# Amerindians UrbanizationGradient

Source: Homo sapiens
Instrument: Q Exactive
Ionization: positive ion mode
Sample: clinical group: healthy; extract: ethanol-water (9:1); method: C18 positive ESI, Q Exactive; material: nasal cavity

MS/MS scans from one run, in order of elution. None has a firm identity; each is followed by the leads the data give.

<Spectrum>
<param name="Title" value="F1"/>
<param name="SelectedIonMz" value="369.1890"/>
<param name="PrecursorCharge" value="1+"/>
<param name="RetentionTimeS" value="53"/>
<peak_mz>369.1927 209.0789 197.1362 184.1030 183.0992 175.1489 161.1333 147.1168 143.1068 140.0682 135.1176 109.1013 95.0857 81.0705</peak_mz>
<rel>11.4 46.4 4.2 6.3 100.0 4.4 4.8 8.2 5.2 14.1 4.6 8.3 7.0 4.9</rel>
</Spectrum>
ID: Best ion formula, uncertain: C17H30NaO7+. The call may need more than this one scan. Estimated probability 0.57.
Peak formulas, by exact mass: 81.0705 C6H9+ | 95.0857 C7H11+ | 109.1013 C8H13+ | 135.1176 C10H15+ | 143.1068 C8H15O2+ | 147.1168 C11H15+ | 161.1333 C12H17+ | 175.1489 C13H19+ | 183.0992 C8H16NaO3+ | 209.0789 C9H14NaO4+ | 369.1927 C17H30NaO7+ (precursor)

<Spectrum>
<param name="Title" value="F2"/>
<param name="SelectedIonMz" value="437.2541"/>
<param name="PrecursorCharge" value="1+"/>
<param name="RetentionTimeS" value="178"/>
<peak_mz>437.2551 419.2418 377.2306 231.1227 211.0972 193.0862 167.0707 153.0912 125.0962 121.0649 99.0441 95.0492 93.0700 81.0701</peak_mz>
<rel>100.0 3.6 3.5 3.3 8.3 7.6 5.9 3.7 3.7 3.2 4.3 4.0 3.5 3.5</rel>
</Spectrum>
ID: Precursor loses H2O to 419.2418. Fragments with one fitting formula: 93.0700 C7H9+, 81.0701 C6H9+. Formula: undetermined. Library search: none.

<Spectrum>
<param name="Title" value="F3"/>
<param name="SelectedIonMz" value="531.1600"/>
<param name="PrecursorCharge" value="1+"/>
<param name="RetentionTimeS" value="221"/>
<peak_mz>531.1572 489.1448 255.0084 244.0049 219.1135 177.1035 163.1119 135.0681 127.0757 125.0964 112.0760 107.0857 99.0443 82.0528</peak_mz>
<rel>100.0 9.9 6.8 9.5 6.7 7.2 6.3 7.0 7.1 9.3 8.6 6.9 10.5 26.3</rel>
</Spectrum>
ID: Fragments with one fitting formula: 107.0857 C8H11+. Formula: undetermined. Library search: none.
